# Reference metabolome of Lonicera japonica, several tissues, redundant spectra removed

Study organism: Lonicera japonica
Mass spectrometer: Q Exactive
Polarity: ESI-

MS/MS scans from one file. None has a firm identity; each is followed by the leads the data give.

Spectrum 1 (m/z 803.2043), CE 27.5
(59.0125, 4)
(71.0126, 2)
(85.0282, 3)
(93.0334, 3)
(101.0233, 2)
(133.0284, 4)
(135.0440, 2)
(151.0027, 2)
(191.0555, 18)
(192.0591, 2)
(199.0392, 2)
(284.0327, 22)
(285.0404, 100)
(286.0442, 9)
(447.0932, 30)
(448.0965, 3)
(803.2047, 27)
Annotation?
Best ion formula, uncertain: C37H39O20-.
Fragment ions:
m/z 284.0327 C15H8O6-•
m/z 285.0404 C15H9O6-
m/z 447.0932 C21H19O11-
m/z 803.2047 C37H39O20- (precursor)

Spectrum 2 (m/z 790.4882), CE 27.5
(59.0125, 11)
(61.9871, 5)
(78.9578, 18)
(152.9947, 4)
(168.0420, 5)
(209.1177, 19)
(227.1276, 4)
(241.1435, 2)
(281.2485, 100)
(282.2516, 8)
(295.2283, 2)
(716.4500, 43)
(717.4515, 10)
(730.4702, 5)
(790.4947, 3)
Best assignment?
Tentatively the lipid PS 32:2 (C38H70NO10P, [M+CH3COO]-).
Fragment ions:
m/z 281.2485 C18H33O2-
m/z 716.4500 C37H67NO10P-
m/z 730.4702 C38H69NO10P-
m/z 790.4947 C40H73NO12P- (precursor)

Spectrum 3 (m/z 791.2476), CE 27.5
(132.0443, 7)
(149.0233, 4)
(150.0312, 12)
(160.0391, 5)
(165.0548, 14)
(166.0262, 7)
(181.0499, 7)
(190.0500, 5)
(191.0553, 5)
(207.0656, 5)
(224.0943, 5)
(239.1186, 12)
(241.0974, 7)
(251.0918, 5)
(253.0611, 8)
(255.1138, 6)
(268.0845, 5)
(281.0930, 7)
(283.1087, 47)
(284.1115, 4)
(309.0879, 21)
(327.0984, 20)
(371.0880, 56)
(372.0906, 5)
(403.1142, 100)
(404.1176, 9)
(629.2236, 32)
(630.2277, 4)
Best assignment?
Small ions: 166.0262 C6H4N3O3-, 150.0312 C6H4N3O2-.

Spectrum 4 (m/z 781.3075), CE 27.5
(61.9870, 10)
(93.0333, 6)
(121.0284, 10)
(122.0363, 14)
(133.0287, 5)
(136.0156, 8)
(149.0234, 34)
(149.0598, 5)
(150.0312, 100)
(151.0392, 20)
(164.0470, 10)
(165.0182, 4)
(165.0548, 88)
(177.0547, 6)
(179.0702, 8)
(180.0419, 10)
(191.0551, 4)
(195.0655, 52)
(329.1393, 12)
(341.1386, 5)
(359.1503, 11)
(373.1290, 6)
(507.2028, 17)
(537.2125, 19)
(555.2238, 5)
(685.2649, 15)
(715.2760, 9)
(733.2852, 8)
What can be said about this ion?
Small ions: 150.0312 C6H4N3O2-, 122.0363 C5H4N3O-.

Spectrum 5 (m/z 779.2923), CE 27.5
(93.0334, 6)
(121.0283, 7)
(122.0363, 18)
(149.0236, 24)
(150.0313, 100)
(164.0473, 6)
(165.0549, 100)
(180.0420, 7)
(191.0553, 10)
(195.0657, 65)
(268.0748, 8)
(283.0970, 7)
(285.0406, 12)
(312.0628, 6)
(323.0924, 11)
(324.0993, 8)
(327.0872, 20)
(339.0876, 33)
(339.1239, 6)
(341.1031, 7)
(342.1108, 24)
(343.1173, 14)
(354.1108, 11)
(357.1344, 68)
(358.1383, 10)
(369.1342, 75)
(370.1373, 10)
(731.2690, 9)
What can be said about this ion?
Ion C41H47O15-, likely [M-H]- of C41H48O15; structure open.

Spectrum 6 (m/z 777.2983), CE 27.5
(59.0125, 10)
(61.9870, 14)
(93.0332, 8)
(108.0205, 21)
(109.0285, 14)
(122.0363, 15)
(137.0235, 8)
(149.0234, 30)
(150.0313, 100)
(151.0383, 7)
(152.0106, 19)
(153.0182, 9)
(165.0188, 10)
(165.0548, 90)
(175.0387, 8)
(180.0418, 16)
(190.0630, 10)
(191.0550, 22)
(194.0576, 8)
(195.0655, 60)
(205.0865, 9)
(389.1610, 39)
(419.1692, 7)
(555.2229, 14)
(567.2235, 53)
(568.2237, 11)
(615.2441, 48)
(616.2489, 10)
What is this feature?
Small ions: 150.0313 C6H4N3O2-, 122.0363 C5H4N3O-, 108.0205 C4H2N3O-.

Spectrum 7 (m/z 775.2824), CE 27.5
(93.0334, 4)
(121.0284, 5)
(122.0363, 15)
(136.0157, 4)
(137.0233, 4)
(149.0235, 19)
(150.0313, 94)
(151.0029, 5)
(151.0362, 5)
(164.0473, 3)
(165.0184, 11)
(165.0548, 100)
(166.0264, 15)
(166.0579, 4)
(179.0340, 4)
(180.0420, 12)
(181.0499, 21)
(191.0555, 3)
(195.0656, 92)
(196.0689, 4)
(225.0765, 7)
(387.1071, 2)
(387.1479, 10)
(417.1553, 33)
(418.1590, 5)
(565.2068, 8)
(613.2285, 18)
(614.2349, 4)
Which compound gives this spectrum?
Small ions: 166.0264 C6H4N3O3-, 150.0313 C6H4N3O2-, 122.0363 C5H4N3O-.

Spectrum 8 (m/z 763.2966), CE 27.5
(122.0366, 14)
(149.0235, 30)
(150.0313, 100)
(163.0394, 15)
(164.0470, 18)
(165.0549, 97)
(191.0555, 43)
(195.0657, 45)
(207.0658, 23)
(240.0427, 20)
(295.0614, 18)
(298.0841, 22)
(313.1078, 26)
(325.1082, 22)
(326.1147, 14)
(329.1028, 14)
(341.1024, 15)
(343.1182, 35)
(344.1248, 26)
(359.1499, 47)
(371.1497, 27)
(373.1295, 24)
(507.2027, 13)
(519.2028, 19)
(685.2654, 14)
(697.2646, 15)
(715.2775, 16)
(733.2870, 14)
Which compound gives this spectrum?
Ion C41H47O14-, likely [M-H]- of C41H48O14; structure open.

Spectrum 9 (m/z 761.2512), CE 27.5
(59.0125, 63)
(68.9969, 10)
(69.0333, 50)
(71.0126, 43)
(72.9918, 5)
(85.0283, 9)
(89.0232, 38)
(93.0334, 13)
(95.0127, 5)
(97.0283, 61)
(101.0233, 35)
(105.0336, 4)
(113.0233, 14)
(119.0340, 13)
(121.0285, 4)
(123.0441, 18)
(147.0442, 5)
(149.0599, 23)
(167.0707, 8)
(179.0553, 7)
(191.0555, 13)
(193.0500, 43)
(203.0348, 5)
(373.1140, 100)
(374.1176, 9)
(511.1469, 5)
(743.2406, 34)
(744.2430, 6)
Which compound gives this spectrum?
The ion is C33H45O20-.

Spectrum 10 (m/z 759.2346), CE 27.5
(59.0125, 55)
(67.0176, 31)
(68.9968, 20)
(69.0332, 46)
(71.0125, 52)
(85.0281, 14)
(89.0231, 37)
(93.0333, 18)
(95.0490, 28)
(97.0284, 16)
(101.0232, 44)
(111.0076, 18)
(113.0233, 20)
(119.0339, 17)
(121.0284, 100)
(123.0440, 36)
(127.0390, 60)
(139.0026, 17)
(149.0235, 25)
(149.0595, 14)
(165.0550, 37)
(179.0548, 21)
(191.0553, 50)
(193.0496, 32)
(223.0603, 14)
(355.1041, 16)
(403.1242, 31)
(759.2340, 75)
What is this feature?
No confident match or formula.

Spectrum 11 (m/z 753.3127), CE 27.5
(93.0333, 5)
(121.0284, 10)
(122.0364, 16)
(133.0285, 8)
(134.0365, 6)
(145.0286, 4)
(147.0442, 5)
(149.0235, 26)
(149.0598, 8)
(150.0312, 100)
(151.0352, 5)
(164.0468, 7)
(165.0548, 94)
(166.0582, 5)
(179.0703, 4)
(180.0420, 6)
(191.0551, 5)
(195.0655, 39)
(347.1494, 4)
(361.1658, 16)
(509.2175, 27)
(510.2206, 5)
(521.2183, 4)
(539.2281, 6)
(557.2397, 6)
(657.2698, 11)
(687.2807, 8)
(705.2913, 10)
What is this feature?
Small ions: 150.0312 C6H4N3O2-, 122.0364 C5H4N3O-.

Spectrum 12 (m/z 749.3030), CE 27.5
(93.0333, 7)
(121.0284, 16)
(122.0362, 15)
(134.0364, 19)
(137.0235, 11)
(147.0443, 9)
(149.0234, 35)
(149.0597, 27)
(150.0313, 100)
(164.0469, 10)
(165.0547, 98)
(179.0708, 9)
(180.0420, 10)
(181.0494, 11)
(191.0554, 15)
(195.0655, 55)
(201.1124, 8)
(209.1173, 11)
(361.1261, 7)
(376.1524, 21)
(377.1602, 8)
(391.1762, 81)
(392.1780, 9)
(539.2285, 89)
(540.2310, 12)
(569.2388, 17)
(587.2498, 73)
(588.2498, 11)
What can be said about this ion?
Small ions: 150.0313 C6H4N3O2-, 122.0362 C5H4N3O-.

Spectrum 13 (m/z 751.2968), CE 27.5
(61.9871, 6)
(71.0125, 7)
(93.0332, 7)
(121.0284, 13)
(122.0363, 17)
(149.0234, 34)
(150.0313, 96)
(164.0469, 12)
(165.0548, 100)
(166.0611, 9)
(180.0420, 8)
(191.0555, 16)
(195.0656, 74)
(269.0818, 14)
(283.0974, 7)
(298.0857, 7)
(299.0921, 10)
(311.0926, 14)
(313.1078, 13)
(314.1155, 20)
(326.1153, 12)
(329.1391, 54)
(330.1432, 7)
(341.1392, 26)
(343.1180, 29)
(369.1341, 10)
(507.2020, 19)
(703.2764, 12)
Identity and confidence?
Ion C40H47O14-, likely [M-H]- of C40H48O14; structure open.

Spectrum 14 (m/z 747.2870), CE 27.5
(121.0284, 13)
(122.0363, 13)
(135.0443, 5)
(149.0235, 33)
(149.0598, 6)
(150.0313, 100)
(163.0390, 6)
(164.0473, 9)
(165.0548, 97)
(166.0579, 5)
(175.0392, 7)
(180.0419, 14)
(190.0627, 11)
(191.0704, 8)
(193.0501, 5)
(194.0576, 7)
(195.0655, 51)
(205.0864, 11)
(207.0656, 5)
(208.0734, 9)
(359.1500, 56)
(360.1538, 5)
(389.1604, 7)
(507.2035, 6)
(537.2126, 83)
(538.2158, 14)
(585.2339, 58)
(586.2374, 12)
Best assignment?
Small ions: 150.0313 C6H4N3O2-, 122.0363 C5H4N3O-.

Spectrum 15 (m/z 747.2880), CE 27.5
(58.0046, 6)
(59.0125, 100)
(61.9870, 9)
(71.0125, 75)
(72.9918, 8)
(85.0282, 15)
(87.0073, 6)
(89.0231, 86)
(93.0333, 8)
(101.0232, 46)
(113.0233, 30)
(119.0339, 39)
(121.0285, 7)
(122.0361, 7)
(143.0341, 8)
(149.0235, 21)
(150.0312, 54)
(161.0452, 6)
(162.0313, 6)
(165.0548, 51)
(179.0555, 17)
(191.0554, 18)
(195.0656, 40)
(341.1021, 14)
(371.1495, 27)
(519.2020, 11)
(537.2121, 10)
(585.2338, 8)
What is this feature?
Small ions: 150.0312 C6H4N3O2-, 122.0361 C5H4N3O-.

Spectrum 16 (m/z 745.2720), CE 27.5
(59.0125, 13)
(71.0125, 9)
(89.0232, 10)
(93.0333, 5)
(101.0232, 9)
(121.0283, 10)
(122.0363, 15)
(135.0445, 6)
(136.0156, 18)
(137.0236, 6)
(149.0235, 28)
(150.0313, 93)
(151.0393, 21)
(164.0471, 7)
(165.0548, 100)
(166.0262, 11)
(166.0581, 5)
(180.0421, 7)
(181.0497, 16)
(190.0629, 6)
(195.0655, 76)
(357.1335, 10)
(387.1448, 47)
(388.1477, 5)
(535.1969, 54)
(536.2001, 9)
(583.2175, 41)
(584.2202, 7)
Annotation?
Formula candidates: C38H41N4O12- (score 0.09, explains 100%). Small ions: 166.0262 C6H4N3O3-, 150.0313 C6H4N3O2-, 122.0363 C5H4N3O-.

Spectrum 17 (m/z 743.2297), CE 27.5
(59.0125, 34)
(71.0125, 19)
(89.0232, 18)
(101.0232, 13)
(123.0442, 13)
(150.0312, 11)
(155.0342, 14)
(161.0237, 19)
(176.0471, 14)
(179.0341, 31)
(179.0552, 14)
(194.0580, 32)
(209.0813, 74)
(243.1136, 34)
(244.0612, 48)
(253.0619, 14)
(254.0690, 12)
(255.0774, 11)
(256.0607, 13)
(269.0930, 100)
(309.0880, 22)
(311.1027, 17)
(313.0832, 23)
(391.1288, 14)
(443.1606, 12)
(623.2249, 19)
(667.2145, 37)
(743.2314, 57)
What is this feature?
Formula candidates: C27H43N4O18S- (score 0.14, explains 100%). Small ions: 150.0312 C6H4N3O2-.

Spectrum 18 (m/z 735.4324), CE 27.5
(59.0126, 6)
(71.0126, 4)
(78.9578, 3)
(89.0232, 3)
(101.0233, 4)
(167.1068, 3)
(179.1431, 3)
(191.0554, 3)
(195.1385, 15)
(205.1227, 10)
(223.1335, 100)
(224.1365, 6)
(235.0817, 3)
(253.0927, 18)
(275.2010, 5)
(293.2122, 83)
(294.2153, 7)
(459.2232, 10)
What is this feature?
Best ion formula, uncertain: C40H63O12-.
Fragment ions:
m/z 223.1335 C13H19O3-
m/z 253.0927 C9H17O8-
m/z 293.2122 C18H29O3-
m/z 459.2232 C22H35O10-

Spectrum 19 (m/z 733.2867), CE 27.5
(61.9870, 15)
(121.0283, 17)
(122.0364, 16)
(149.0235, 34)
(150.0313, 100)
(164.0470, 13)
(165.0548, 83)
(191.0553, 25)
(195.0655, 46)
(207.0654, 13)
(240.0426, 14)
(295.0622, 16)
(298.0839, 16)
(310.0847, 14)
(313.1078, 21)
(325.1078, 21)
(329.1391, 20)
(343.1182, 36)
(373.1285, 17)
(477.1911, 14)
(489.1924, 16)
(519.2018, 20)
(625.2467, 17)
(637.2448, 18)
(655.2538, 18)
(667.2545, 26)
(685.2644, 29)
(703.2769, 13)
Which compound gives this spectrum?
The ion is C40H45O13-.
